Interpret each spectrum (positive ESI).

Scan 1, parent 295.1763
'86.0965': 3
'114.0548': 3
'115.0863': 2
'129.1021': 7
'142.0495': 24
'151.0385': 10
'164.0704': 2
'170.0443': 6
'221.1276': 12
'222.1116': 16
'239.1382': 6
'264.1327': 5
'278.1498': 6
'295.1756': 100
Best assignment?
Mass differences fit NH3 to 278.1498. Formula candidates: C14H23N4O3+ 0.86. The first would be C14H22N4O3 as [M+H]+. Under C14H23N4O3+: fragment formulas: 278.1498 C14H20N3O3+, 239.1382 C12H19N2O3+, 222.1116 C12H16NO3+, 221.1276 C12H17N2O2+, 164.0704 C9H10NO2+, 151.0385 C8H7O3+, 142.0495 C6H8NO3+, 129.1021 C6H13N2O+, 115.0863 C5H11N2O+, 114.0548 C5H8NO2+, 86.0965 C5H12N+. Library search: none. Retention time: 142 s.

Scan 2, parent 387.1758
'68.0201': 12
'97.0286': 33 = C5H5O2+
'132.1016': 9 = C6H14NO2+
'192.0650': 30 = C10H10NO3+
'197.1280': 34 = C10H17N2O2+
'209.1280': 7 = C11H17N2O2+
'220.0597': 12
'243.1335': 100 = C11H19N2O4+
'275.1375': 7
'321.1430': 27
'339.1537': 27 = C16H23N2O6+ (loss of CH4O2)
'351.1535': 55 = C17H23N2O6+ (loss of 2 H2O)
'369.1657': 34 = C17H25N2O7+ (loss of H2O)
'387.1710': 29 = C17H27N2O8+ precursor
Which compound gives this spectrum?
Tentative composition C17H27N2O8+. Retention time: 148 s.

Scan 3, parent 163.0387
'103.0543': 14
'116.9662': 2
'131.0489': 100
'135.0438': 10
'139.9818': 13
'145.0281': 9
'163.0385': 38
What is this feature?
Ion formula C9H7O3+; adduct and structure open. Retention time: 156 s.

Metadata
Sample origin: Solanum cladotrichum
Mass spectrometer: Q Exactive Plus
Preparation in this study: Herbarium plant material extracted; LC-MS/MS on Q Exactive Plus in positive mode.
Material: herbarium plant specimen
Method: positive mode, Q Exactive Plus
Data set: RFA Herbarium Solanum samples 2018
